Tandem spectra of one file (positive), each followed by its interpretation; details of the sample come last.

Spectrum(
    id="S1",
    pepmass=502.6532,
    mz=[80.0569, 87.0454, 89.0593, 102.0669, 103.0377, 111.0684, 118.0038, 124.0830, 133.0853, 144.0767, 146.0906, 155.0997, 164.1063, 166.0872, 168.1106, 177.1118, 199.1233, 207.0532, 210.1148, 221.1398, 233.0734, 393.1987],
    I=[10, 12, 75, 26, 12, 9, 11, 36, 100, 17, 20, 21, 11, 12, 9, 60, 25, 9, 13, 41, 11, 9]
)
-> Small ions: 166.0872 C9H12NO2+, 89.0593 C4H9O2+. Commonly read as 89.0593 (polyethylene glycol unit), though other structures fit. Observed at 3.8 min.

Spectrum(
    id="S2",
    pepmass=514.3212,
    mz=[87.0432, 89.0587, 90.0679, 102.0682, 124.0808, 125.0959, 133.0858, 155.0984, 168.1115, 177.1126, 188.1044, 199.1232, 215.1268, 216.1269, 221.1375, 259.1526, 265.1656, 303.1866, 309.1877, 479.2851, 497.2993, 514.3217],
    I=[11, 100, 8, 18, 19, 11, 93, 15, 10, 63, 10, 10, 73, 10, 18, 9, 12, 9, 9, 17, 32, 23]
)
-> C23H48NO11+; most likely C23H44O11 as [M+NH4]+. No structure assigned. Observed at 3.8 min.
Peaks:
514.3217 C23H48NO11+ (precursor)
479.2851 C23H43O10+ (loss of H2O + NH3)
265.1656 C12H25O6+
259.1526 C13H23O5+
221.1375 C10H21O5+
215.1268 C11H19O4+
125.0959 C8H13O+
89.0587 C4H9O2+
87.0432 C4H7O2+
Candidates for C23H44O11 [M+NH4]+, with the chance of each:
O=C(O)CCCCCCCC(=O)OCCOCCOCCOCCOCCOCCOCCO (in silico), p=0.18
something else, p=0.82

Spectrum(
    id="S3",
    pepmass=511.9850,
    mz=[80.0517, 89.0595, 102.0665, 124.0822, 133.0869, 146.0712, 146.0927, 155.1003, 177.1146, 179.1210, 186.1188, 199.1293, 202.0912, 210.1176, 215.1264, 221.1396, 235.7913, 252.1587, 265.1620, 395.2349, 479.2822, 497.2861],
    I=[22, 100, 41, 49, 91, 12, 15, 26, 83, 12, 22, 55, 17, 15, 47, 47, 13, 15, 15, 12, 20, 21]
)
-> Small ions: 89.0595 C4H9O2+. Commonly read as 89.0595 (polyethylene glycol unit), though other structures fit. Observed at 3.8 min.

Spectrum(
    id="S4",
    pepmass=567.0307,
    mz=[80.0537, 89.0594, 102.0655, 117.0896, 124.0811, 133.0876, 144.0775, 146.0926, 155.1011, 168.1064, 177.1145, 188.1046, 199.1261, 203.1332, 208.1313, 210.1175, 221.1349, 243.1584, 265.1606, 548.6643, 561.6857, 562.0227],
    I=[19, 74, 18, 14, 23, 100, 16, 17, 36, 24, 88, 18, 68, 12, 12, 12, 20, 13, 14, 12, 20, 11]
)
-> Small ions: 102.0655 C3H8N3O+, 89.0594 C4H9O2+. Commonly read as 89.0594 (polyethylene glycol unit), though other structures fit. Observed at 3.9 min.

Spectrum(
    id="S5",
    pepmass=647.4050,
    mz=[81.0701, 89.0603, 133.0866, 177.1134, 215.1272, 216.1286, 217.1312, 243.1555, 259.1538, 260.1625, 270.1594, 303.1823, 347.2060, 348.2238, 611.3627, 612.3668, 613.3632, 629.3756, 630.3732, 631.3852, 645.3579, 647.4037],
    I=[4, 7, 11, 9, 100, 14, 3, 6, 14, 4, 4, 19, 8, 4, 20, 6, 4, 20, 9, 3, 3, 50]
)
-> Small ions: 89.0603 C4H9O2+. Observed at 3.9 min.

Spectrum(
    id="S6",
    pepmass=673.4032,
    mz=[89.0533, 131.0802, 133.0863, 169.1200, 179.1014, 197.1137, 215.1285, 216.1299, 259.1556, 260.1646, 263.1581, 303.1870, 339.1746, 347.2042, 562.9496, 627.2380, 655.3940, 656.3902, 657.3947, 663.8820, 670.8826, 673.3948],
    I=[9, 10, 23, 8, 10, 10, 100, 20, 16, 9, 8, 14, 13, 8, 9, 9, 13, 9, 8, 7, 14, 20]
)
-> Tentative composition C31H61O15+. This scan alone may not settle the call. Observed at 3.9 min.
Peaks:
673.3948 C31H61O15+ (precursor)
655.3940 C31H59O14+ (loss of H2O)
339.1746 C25H23O+
259.1556 C13H23O5+
215.1285 C11H19O4+

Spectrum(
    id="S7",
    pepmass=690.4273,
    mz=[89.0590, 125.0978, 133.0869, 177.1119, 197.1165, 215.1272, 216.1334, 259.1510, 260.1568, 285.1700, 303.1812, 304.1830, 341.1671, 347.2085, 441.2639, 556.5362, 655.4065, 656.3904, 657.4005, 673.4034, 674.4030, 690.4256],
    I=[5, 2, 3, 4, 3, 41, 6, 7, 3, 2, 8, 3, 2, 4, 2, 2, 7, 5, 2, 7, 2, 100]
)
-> C31H64NO15+; most likely C31H60O15 as [M+NH4]+. No structure assigned. Observed at 3.9 min.
Peaks:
690.4256 C31H64NO15+ (precursor)
673.4034 C31H61O15+ (loss of NH3)
303.1812 C15H27O6+
285.1700 C15H25O5+
215.1272 C11H19O4+
197.1165 C11H17O3+
89.0590 C4H9O2+
Candidates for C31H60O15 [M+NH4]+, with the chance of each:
O=C(O)CCCCCCCC(=O)OCCOCCOCCOCCOCCOCCOCCOCCOCCOCCOCCO (in silico), p=0.19
something else, p=0.81

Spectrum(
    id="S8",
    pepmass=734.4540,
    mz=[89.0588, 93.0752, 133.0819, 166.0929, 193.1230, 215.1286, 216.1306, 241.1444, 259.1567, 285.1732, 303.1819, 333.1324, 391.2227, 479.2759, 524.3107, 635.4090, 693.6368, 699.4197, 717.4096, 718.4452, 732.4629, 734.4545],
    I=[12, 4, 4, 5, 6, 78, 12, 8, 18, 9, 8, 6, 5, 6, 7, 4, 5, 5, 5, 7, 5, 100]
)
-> Ion formula C33H68NO16+; adduct and structure open. This scan alone may not settle the call. Observed at 4.0 min.
Peaks:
734.4545 C33H68NO16+ (precursor)
699.4197 C33H63O15+ (loss of H2O + NH3)
333.1324 C18H21O6+
303.1819 C15H27O6+
285.1732 C18H23NO2+•
259.1567 C16H21NO2+•
241.1444 C13H21O4+
215.1286 C11H19O4+
193.1230 C12H17O2+
89.0588 C4H9O2+

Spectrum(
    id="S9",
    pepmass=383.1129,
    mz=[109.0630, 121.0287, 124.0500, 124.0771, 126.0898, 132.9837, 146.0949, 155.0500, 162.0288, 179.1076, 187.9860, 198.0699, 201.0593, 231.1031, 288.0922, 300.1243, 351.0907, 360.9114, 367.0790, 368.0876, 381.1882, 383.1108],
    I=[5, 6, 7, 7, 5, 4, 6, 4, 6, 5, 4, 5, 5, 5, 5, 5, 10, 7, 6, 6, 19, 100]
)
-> Small ions: 124.0500 C5H6N3O+. Observed at 4.0 min.

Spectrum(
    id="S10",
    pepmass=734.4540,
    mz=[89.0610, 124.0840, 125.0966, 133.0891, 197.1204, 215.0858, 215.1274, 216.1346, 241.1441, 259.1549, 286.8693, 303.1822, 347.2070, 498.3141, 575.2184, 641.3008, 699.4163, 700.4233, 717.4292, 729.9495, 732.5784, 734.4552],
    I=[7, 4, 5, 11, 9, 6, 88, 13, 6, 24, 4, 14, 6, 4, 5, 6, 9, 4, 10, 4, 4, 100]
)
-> C33H68NO16+; most likely C33H64O16 as [M+NH4]+. No structure assigned. Observed at 4.0 min.
Peaks:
734.4552 C33H68NO16+ (precursor)
717.4292 C33H65O16+ (loss of NH3)
699.4163 C33H63O15+ (loss of H2O + NH3)
347.2070 C17H31O7+
259.1549 C13H23O5+
241.1441 C13H21O4+
215.1274 C11H19O4+
215.0858 C17H11+
125.0966 C8H13O+
Candidates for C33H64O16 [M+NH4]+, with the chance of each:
O=C(O)CCCCCCCC(=O)OCCOCCOCCOCCOCCOCCOCCOCCOCCOCCOCCOCCO (in silico), p=0.19
something else, p=0.81

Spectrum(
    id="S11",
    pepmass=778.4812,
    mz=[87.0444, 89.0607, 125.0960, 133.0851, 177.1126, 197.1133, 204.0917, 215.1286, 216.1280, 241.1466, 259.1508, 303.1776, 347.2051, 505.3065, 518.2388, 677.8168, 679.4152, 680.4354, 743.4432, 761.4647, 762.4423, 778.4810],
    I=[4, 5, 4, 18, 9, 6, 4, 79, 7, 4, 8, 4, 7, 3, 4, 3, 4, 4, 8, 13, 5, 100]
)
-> C35H72NO17+; most likely C35H68O17 as [M+NH4]+. No structure assigned. This scan alone may not settle the call. Observed at 4.0 min.
Peaks:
778.4810 C35H72NO17+ (precursor)
743.4432 C35H67O16+ (loss of H2O + NH3)
347.2051 C17H31O7+
215.1286 C11H19O4+
125.0960 C8H13O+
89.0607 C4H9O2+
87.0444 C4H7O2+
Candidates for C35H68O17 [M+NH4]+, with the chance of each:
O=C(O)CCCCCCCC(=O)OCCOCCOCCOCCOCCOCCOCCOCCOCCOCCOCCOCCOCCO (in silico), p=0.16
something else, p=0.84

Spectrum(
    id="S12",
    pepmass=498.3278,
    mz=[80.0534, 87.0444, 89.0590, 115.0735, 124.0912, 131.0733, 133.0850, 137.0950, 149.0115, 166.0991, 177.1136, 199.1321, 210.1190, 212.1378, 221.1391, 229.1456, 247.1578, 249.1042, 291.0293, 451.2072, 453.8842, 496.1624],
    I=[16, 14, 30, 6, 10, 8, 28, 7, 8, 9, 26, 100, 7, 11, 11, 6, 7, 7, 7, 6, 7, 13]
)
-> Tentative composition C23H48NO10+. This scan alone may not settle the call. Observed at 4.0 min.
Peaks:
221.1391 C10H21O5+
199.1321 C11H19O3+
89.0590 C4H9O2+
87.0444 C4H7O2+

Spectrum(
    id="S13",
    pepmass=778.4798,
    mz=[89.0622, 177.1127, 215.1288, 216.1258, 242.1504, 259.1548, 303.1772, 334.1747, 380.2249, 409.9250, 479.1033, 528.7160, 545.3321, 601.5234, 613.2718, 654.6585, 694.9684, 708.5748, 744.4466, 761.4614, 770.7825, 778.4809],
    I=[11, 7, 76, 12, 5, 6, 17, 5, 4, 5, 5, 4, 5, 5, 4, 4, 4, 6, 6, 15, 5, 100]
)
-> C35H72NO17+; most likely C35H68O17 as [M+NH4]+. No structure assigned. This scan alone may not settle the call. Observed at 4.0 min.
Peaks:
778.4809 C35H72NO17+ (precursor)
259.1548 C13H23O5+
215.1288 C11H19O4+
Candidates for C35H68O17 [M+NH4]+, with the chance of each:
O=C(O)CCCCCCCC(=O)OCCOCCOCCOCCOCCOCCOCCOCCOCCOCCOCCOCCOCCO (in silico), p=0.16
something else, p=0.84

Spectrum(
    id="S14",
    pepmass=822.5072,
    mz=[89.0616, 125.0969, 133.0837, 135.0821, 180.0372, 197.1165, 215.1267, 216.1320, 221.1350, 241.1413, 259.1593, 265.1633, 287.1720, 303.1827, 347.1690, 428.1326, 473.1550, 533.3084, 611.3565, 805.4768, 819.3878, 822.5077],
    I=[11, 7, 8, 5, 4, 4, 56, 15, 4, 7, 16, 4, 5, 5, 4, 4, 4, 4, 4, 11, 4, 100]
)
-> C37H76NO18+; most likely C37H72O18 as [M+NH4]+. No structure assigned. This scan alone may not settle the call. Observed at 4.0 min.
Peaks:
822.5077 C37H76NO18+ (precursor)
805.4768 C37H73O18+ (loss of NH3)
347.1690 C16H27O8+
265.1633 C12H25O6+
215.1267 C11H19O4+
197.1165 C11H17O3+
125.0969 C8H13O+
Candidates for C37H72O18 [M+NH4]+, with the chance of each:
O=C(O)CCCCCCCC(=O)OCCOCCOCCOCCOCCOCCOCCOCCOCCOCCOCCOCCOCCOCCO (in silico), p=0.16
something else, p=0.84

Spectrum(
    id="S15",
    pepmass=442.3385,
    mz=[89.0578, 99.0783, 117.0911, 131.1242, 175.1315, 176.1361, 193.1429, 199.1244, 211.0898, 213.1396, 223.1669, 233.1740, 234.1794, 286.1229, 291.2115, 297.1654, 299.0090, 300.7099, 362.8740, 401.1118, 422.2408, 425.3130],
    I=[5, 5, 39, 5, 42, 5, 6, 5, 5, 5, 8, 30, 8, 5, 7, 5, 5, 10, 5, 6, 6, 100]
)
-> Tentatively PPG (7), CC(O)COC(C)COC(C)COC(C)COC(C)COC(C)COC(C)CO or a related isomer (C21H44O8, [M+NH4]+). This scan alone may not settle the call. Observed at 4.0 min.
Peaks:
425.3130 C21H45O8+ (loss of NH3)
233.1740 C12H25O4+
193.1429 C9H21O4+
117.0911 C6H13O2+
Candidates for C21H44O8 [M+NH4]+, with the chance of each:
PPG (7), CC(O)COC(C)COC(C)COC(C)COC(C)COC(C)COC(C)CO, p=0.37
CC(O)COCC(C)OCC(C)OCC(C)OCC(C)OCC(C)OCC(C)O, p=0.05
something else, p=0.58

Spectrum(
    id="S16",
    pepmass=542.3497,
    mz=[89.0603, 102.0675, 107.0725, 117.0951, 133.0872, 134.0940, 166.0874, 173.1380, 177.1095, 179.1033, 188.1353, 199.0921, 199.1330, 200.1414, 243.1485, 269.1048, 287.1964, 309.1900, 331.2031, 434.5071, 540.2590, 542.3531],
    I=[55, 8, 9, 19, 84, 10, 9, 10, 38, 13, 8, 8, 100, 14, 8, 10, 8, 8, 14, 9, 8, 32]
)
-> Tentative composition C25H52NO11+. This scan alone may not settle the call. Observed at 4.0 min.

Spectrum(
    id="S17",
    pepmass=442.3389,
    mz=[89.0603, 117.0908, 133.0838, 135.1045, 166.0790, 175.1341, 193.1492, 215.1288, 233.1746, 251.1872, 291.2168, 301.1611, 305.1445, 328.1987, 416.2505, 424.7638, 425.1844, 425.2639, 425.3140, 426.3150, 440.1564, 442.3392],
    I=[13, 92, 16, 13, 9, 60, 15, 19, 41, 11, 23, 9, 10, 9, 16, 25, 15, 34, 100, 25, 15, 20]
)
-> Tentative composition C21H48NO8+. Observed at 4.1 min.

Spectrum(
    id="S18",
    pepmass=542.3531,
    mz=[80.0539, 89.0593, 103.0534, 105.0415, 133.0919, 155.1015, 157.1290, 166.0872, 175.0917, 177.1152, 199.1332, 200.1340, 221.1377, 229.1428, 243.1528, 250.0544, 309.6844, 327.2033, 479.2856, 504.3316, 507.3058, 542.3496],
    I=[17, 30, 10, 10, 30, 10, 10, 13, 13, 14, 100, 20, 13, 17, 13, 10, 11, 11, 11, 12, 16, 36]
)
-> Tentative composition C25H52NO11+. This scan alone may not settle the call. Observed at 4.1 min.
Peaks:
542.3496 C25H52NO11+ (precursor)
479.2856 C23H43O10+ (loss of C2H9NO)
327.2033 C14H31O8+
250.0544 C8H12NO8+
229.1428 C12H21O4+
221.1377 C10H21O5+
199.1332 C11H19O3+
166.0872 C9H12NO2+
103.0534 C8H7+
89.0593 C4H9O2+

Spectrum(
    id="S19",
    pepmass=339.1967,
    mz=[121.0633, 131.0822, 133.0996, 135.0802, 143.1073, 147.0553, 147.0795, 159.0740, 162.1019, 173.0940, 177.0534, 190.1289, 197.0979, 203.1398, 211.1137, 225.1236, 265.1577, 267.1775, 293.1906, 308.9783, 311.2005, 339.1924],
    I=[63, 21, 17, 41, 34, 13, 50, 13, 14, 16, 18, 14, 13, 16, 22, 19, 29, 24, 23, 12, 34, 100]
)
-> Mass differences fit CO to 311.2005, CH2O2 to 293.1906. Small ions: 162.1019 C9H12N3+, 143.1073 C8H15O2+. Observed at 4.1 min.

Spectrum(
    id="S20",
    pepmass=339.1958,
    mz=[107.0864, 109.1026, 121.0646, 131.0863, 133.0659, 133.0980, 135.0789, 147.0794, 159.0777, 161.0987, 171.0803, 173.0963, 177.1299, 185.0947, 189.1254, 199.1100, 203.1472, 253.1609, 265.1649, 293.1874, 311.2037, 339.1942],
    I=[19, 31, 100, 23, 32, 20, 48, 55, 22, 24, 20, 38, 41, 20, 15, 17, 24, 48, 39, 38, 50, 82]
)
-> Ion formula C22H27O3+; adduct and structure open. This scan alone may not settle the call. Observed at 4.1 min.

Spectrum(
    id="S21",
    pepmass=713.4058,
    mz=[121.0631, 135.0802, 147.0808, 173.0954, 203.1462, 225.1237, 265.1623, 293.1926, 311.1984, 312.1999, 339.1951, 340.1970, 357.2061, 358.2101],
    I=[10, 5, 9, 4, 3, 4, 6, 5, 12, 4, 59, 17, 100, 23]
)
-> Tentative composition C44H57O8+. Another ion of the same compound would help confirm this. Observed at 4.1 min.
Peaks:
357.2061 C22H29O4+
339.1951 C22H27O3+
147.0808 C10H11O+
135.0802 C9H11O+

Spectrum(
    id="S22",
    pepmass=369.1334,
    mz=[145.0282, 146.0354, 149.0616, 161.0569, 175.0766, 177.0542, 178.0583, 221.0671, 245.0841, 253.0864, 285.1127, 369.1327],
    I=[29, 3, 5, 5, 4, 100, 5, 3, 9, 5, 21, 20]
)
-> [M+H]+ of C21H20O6, probably curcumin, COc1cc(C=CC(=O)CC(=O)C=Cc2ccc(O)c(OC)c2)ccc1O. Observed at 4.1 min.
Peaks:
369.1327 C21H21O6+ (precursor)
285.1127 C17H17O4+ (loss of C4H4O2)
253.0864 C16H13O3+
177.0542 C10H9O3+ feruloyl acylium
145.0282 C9H5O2+
Candidates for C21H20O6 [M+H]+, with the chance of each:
curcumin, COc1cc(C=CC(=O)CC(=O)C=Cc2ccc(O)c(OC)c2)ccc1O, p=0.83
something else, p=0.17

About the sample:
Organism or sample type: Homo sapiens
Acquired on: maXis
Study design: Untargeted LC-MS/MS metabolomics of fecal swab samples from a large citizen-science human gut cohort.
Material: feces
Clinical group: healthy
Extract: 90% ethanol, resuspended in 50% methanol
Data set: AmericanGut3K dataset
Keywords: Fecal
